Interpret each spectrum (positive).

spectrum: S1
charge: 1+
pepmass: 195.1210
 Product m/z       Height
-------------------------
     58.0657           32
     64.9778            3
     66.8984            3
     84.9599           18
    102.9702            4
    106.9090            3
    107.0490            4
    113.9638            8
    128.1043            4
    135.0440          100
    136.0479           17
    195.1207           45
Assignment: Composition C11H16NO2+; not identified further. What was isolated is the M+1 isotope of that ion. RT 2.6 min.

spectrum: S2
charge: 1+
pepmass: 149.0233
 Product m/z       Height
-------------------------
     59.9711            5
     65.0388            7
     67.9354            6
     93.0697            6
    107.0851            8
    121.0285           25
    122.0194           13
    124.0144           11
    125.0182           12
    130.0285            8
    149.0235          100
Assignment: Composition C8H5O3+; not identified further. RT 4.8 min.

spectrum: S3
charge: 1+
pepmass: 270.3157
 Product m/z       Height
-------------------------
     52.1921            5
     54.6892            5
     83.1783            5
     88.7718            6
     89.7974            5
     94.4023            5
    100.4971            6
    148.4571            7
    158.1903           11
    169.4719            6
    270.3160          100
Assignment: Composition C18H40N+; not identified further. A better scan would help confirm this. RT 6.0 min.

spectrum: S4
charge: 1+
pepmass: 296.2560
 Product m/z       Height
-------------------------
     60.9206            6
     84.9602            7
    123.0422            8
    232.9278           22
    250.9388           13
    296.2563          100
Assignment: Composition C16H35NNaO2+; not identified further. This ion alone may not settle the call. RT 5.0 min.

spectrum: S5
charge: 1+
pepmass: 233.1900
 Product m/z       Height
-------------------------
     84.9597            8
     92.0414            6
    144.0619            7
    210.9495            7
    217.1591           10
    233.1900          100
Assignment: C16H25O+; most likely C16H24O as [M+H]+. No structure assigned. RT 5.8 min.

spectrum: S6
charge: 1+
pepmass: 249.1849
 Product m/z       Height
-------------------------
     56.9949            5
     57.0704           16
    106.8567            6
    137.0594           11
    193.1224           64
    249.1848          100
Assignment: [M+H]+ of C16H24O2, probably 3',5'-Bis(tert-butyl)-4'-hydroxyacetophenone, CC(=O)c1cc(C(C)(C)C)c(O)c(C(C)(C)C)c1. RT 6.3 min.
Ranked candidates for C16H24O2 [M+H]+: 3',5'-Bis(tert-butyl)-4'-hydroxyacetophenone, CC(=O)c1cc(C(C)(C)C)c(O)c(C(C)(C)C)c1 0.76 | 1-(3,5-ditert-butyl-2-hydroxyphenyl)ethanone, CC(=O)c1cc(C(C)(C)C)cc(C(C)(C)C)c1O 0.03 | 7-tert-butyl-2,2,8-trimethyl-3,4-dihydrochromen-6-ol, Cc1c2c(cc(O)c1C(C)(C)C)CCC(C)(C)O2 0.03 | none of these 0.18
Fragment ions: 57.0704 C4H9+ (*C(C)(C)C) | 137.0594 C8H9O2+ | 193.1224 C12H17O2+ (*c1cc(C(C)=O)cc(C(C)(C)C)c1O) | 249.1848 C16H25O2+ precursor

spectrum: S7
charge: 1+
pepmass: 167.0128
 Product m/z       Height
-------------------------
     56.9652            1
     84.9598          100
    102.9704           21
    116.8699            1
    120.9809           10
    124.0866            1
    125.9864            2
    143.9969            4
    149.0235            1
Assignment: Reads as inorganic or metal-containing ion. RT 3.1 min.

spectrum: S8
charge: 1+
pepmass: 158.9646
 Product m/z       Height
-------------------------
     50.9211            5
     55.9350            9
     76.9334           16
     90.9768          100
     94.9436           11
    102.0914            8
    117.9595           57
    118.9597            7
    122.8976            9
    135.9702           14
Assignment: Reads as inorganic or metal-containing ion. RT 6.0 min.

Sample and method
Acquired on: Q Exactive
Study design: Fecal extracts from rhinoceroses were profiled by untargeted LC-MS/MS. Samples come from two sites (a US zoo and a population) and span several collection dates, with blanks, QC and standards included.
Run type: blank
Method: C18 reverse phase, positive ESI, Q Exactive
Title: SD Zoo - Rhino fecal samples 2019
Tags: Rhino, fecal
